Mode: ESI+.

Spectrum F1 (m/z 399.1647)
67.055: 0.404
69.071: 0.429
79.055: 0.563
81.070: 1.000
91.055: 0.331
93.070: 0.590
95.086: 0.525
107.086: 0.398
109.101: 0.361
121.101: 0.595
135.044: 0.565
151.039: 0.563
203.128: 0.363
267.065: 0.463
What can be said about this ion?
Ion formula probably C19H27O9+. Confidence 0.81. CE 27.5.

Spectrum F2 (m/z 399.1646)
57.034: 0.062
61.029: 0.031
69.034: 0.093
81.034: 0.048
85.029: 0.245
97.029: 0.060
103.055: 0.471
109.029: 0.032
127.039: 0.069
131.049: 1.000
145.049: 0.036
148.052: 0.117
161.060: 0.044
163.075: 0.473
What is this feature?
[M+H-H2O]+ of C19H28O10; a weak lead is COc1cc(C=CCO)ccc1OC(CO)COC1OC(CO)C(O)C(O)C1O or something close to it. Confidence 0.50. CE 27.5.
Possible structures for C19H28O10 [M+H-H2O]+ (probability): COc1cc(C=CCO)ccc1OC(CO)COC1OC(CO)C(O)C(O)C1O, p=14%; COc1cc(C=CCOC(CO)COC2OC(CO)C(O)C(O)C2O)ccc1O, p=4%; something else, p=82%

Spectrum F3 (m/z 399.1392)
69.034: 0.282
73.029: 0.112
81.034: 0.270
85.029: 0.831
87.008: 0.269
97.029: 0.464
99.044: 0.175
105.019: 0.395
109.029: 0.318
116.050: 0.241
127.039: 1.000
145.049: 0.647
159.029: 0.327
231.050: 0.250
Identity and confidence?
Likely N#CC(OC1OC(COC(=O)CC(=O)O)C(O)C(O)C1O)c1ccccc1 or a close isomer (C17H19NO9, [M+NH4]+). Confidence 0.70. CE 27.5.
Possible structures for C17H19NO9 [M+NH4]+ (probability): N#CC(OC1OC(COC(=O)CC(=O)O)C(O)C(O)C1O)c1ccccc1, p=70%; something else, p=30%

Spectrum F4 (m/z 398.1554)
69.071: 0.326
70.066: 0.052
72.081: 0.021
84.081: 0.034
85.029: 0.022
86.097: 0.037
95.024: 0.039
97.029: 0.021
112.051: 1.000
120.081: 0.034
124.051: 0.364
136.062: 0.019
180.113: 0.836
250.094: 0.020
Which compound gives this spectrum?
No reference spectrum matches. Formula candidates: C17H24N3O8+ (74% of fragment height). If right, neutral C17H23N3O8, [M+H]+. By mass alone: 124.051 C5H6N3O+, 112.051 C4H6N3O+. CE 27.5.

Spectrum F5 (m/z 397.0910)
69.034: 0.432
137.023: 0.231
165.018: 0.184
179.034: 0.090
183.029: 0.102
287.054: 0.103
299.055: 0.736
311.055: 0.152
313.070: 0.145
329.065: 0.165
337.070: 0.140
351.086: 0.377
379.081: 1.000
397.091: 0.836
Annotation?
Likely formula C21H16O8 ([M+H]+, ion C21H17O8+). CE 27.5.

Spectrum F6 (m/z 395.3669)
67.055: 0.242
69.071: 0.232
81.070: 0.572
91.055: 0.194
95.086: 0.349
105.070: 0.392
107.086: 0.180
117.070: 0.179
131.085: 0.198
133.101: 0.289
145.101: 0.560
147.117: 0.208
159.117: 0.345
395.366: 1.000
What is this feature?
Likely formula C29H50O2 ([M+H-2H2O]+, ion C29H47+). Confidence 0.86. CE 27.5.

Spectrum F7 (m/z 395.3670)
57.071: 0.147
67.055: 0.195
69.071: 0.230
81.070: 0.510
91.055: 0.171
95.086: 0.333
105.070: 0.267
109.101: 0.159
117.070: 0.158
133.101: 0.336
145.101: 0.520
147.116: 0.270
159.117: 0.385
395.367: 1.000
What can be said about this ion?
Likely formula C29H50O2 ([M+H-2H2O]+, ion C29H47+). Confidence 0.86. CE 27.5.

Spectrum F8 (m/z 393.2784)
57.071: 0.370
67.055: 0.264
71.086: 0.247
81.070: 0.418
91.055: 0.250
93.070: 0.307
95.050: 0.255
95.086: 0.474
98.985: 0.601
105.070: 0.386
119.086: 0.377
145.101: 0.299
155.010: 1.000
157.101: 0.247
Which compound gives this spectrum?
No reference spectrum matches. No confident formula. By mass alone: 145.101 C11H13+, 119.086 C9H11+, 105.070 C8H9+, 95.086 C7H11+, 95.050 C6H7O+, 93.070 C7H9+, 91.055 C7H7+, 81.070 C6H9+. CE 27.5.

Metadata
Species named by the depositors: Passiflora edulis
Acquired on: Q Exactive
Study: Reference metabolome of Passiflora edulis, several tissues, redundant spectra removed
